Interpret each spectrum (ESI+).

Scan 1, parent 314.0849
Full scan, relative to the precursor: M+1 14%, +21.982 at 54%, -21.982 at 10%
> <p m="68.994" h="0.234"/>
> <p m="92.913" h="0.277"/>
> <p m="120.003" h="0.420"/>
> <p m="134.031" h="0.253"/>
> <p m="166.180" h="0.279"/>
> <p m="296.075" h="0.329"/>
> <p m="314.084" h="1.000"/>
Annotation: Ion formula probably C11H17NNaO8+. This scan alone may not settle the call. Retention 8.4 min. Energy setting: 35.

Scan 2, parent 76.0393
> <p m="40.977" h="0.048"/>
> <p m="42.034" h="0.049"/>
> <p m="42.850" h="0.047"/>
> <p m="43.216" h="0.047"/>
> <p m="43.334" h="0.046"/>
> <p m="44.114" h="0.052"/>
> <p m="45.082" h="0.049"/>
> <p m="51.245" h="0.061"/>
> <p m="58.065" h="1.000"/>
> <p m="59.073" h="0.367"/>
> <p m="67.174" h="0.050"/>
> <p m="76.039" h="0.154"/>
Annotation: Composition C2H6NO2+; not identified further. This scan alone may not settle the call. Much of the strong signal is not assigned to this ion. Retention 8.3 min. Energy setting: 35.

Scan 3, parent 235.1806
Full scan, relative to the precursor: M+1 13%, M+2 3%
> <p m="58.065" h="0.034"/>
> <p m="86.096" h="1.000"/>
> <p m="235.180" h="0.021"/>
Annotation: Likely formula C14H22N2O ([M+H]+, ion C14H23N2O+). Estimated probability 0.99. Retention 8.4 min. Energy setting: 35.
Peak formulas, by exact mass: 235.180 C14H23N2O+ (precursor); 86.096 C5H12N+

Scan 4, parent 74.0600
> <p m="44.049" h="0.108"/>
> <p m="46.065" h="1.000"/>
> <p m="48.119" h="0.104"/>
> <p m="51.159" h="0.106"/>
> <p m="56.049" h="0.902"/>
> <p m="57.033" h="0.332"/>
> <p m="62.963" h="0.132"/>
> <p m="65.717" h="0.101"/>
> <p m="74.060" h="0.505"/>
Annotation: Likely formula C3H7NO ([M+H]+, ion C3H8NO+). Estimated probability 0.85. The spectrum may be mixed. Retention 8.4 min. Energy setting: 35.
Candidates for C3H7NO [M+H]+, with the chance of each: Aminoacetone, CC(=O)CN: 0.14; Propanamide, CCC(N)=O: 0.09; 2-aminoprop-2-en-1-ol, C=C(N)CO: 0.03; none of these: 0.74
Peak formulas, by exact mass: 74.060 C3H8NO+ (precursor); 57.033 C3H5O+ (loss of NH3); 56.049 C3H6N+ (loss of H2O); 46.065 C2H8N+ (loss of CO); 44.049 C2H6N+ (loss of CH2O)

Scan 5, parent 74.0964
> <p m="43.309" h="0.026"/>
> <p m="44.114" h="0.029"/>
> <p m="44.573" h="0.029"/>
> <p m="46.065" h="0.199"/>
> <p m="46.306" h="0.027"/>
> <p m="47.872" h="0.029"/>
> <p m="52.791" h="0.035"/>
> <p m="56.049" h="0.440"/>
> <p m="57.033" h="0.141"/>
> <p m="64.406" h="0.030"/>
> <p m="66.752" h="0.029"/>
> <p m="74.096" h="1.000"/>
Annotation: Composition C4H12N+; not identified further. This scan alone may not settle the call. The spectrum may be mixed. Retention 8.3 min. Energy setting: 35.

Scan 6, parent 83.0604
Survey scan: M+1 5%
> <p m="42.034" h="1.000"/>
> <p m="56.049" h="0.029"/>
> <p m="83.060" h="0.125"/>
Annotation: Composition C4H7N2+; not identified further. Estimated probability 0.99. Retention 8.3 min. Energy setting: 35.
Peak formulas, by exact mass: 83.060 C4H7N2+ (precursor); 42.034 C2H4N+ (loss of C2H3N)

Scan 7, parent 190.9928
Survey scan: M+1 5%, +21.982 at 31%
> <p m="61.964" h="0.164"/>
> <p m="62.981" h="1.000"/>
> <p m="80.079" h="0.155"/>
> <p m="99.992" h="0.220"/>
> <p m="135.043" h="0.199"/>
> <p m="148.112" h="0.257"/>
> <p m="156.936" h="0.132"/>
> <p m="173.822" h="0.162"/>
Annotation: Reads as inorganic or metal-containing ion. This scan alone may not settle the call. Estimated probability 0.78. Retention 8.3 min. Energy setting: 35.

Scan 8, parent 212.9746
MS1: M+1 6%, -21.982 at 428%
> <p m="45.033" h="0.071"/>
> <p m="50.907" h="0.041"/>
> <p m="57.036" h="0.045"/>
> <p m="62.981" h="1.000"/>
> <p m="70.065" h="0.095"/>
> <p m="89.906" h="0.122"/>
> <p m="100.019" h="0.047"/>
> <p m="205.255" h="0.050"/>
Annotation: No formula scored well. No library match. Retention 8.4 min. Energy setting: 35.

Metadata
Species: Homo sapiens
Acquired on: Thermo Orbitrap Fusion Lumos Tribrid
This injection: clinical group: leukemia, short-term responder to CD19 CAR T therapy; time: day 28 after CAR T infusion; material: bone marrow serum; treatment: CD19 CAR T cell therapy; method: HILIC positive; sample source: Bone marrow serum
Data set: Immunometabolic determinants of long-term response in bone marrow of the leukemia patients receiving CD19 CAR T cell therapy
